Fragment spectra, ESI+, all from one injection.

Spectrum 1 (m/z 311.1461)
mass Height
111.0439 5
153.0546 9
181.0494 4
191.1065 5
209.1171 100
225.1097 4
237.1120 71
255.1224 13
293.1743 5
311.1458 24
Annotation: Best ion formula, uncertain: C14H24NaO6+. (p = 0.61). Elutes at 4.5 min.
Annotated peaks: 111.0439 C6H7O2+; 153.0546 C8H9O3+ loss of C6H15NaO3; 191.1065 C12H15O2+ loss of C2H9NaO4; 209.1171 C12H17O3+ loss of C2H7NaO3; 225.1097 C10H18NaO4+ loss of C4H6O2; 237.1120 C13H17O4+ loss of CH7NaO2; 255.1224 C13H19O5+ loss of CH5NaO; 311.1458 precursor

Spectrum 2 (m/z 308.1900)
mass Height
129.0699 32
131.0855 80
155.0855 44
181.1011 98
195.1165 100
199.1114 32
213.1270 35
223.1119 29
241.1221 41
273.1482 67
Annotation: Fragments with one fitting formula: 131.0855 C10H11+, 129.0699 C10H9+. Elutes at 4.5 min.

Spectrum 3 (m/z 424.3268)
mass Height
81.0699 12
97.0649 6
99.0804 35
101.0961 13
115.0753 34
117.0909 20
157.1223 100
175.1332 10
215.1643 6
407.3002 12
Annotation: [M+NH4]+ of C21H42O7; best candidate, uncertain: C=CCOCC(C)OCC(C)OCC(C)OCC(C)OCC(C)OCC(C)O. Likely class: Organooxygen compounds. (p = 0.63). Elutes at 4.5 min.
Annotated peaks: 81.0699 C6H9+; 97.0649 C6H9O+; 99.0804 C6H11O+; 101.0961 C6H13O+; 115.0753 C6H11O2+; 117.0909 C6H13O2+; 157.1223 C9H17O2+; 175.1332 C9H19O3+; 215.1643 C12H23O3+; 407.3002 C21H43O7+ loss of NH3
Chance of each structure for C21H42O7 [M+NH4]+: C=CCOCC(C)OCC(C)OCC(C)OCC(C)OCC(C)OCC(C)O, p=0.63; other, p=0.37

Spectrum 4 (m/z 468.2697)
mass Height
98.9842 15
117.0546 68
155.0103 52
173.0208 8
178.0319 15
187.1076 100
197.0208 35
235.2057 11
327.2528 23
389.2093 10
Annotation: Ion formula C21H43NO8P+; adduct and structure open. Likely class: Glycerophospholipids. (p = 1.00). Elutes at 4.5 min.
Annotated peaks: 98.9842 H4O4P+; 117.0546 C5H9O3+; 155.0103 C3H8O5P+; 173.0208 C3H10O6P+; 197.0208 C5H10O6P+; 235.2057 C16H27O+; 327.2528 C19H35O4+ loss of C2H8NO4P; 389.2093 C19H34O6P+ loss of C2H9NO2

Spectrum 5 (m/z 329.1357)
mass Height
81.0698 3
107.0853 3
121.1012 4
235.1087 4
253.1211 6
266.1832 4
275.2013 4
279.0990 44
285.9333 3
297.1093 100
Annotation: Ion C17H22NaO5+, likely [M+Na]+ of C17H22O5; structure open. Another ion of the same compound would help confirm this. (p = 0.85). Elutes at 4.4 min.
Annotated peaks: 121.1012 C9H13+; 253.1211 C17H17O2+ loss of H5NaO3; 297.1093 C16H18NaO4+ loss of CH4O

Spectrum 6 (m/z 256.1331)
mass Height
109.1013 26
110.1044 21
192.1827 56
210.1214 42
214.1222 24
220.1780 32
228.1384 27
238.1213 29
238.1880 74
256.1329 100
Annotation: Best ion formula, uncertain: C16H18NO2+. Much of the strong signal is not assigned to this ion. Elutes at 4.5 min.

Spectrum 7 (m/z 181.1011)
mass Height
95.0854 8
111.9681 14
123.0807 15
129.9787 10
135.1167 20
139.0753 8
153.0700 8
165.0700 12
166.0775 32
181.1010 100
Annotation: Best ion formula, uncertain: C14H13+. Elutes at 4.5 min.

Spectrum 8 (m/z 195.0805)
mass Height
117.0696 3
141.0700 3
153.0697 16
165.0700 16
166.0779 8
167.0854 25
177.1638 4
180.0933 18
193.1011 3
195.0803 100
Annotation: Ion C14H11O+, likely [M+H]+ of C14H10O; structure open. (p = 0.79). Elutes at 4.5 min.
Annotated peaks: 141.0700 C11H9+ loss of C3H2O; 153.0697 C12H9+ loss of C2H2O; 165.0700 C13H9+ loss of CH2O; 166.0779 C13H10+•; 167.0854 C13H11+ loss of CO; 195.0803 precursor

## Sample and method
Species: Pseudomonas
Instrument: Q Exactive
Fraction: 9
Study: Fractions Pseudomonas
Accession: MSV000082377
